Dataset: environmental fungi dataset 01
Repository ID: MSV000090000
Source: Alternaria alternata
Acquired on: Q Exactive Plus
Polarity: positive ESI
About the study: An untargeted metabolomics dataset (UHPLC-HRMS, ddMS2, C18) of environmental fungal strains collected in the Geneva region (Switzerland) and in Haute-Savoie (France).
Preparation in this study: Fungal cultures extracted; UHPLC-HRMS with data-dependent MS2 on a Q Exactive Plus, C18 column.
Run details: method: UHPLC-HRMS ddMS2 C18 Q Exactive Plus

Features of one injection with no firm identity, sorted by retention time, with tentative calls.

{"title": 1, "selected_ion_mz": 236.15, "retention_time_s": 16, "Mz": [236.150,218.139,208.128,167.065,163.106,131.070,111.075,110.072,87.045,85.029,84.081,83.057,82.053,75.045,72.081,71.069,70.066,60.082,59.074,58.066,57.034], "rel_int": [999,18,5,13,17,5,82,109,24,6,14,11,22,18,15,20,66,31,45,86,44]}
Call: By mass alone: 110.072 C5H8N3+, 84.081 C5H10N+.

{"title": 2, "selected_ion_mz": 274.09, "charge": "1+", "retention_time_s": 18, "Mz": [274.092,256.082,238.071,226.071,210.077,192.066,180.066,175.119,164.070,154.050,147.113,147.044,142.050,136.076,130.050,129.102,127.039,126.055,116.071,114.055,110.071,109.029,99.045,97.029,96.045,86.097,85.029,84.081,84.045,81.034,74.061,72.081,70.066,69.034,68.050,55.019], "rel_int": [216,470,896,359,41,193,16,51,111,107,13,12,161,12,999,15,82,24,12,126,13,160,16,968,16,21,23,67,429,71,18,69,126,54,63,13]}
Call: By mass alone: 130.050 C5H8NO3+, 114.055 C5H8NO2+, 109.029 C6H5O2+, 97.029 C5H5O2+, 84.081 C5H10N+, 81.034 C5H5O+.

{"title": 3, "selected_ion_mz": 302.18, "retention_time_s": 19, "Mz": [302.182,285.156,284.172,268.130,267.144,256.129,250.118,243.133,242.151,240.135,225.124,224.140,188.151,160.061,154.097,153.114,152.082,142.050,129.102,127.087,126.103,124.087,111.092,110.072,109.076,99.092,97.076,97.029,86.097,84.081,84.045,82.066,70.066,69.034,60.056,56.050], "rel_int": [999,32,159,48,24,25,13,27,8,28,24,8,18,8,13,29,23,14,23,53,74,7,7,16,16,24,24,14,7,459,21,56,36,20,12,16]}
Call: By mass alone: 129.102 C6H13N2O+, 99.092 C5H11N2+, 97.076 C5H9N2+.

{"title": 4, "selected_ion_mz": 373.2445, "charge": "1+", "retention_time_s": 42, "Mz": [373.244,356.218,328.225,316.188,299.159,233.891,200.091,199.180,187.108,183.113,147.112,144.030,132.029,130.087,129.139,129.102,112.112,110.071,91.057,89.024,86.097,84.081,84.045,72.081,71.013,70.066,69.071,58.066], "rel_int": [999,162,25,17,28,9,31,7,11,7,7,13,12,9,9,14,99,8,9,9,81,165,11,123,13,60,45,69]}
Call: By mass alone: 144.030 C5H6NO4+, 130.087 C6H12NO2+, 129.139 C7H17N2+, 129.102 C6H13N2O+, 112.112 C7H14N+, 89.024 C3H5O3+, 86.097 C5H12N+, 84.081 C5H10N+, 84.045 C4H6NO+, 71.013 C3H3O2+.

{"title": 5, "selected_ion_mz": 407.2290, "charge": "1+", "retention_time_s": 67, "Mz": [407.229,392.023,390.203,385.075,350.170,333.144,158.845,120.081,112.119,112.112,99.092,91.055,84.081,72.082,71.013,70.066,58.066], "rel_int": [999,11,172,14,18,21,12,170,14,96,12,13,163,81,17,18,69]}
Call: By mass alone: 120.081 C8H10N+, 112.112 C7H14N+, 99.092 C5H11N2+, 71.013 C3H3O2+.

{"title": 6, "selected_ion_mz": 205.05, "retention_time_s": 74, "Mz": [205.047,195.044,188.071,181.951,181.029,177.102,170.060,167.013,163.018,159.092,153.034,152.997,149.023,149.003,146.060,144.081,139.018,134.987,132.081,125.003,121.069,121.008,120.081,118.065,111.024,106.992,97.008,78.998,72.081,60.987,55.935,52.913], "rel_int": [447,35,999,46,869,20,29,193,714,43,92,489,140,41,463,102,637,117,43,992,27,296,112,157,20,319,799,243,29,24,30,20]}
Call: Reads as calcium adduct ion (CaC6H12N3ONa+). Confidence 0.69.

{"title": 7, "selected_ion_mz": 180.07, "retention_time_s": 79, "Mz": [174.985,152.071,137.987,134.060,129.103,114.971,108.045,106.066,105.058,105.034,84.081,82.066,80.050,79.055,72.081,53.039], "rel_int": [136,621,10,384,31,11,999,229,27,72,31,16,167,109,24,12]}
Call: By mass alone: 106.066 C7H8N+.

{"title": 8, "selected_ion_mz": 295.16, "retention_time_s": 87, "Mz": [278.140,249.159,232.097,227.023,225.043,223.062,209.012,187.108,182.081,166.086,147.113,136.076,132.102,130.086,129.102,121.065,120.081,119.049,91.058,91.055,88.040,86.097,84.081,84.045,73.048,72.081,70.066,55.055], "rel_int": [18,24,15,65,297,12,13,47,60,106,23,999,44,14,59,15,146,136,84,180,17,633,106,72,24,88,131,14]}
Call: By mass alone: 136.076 C8H10NO+, 129.102 C6H13N2O+, 120.081 C8H10N+, 91.055 C7H7+, 86.097 C5H12N+, 84.081 C5H10N+, 84.045 C4H6NO+.
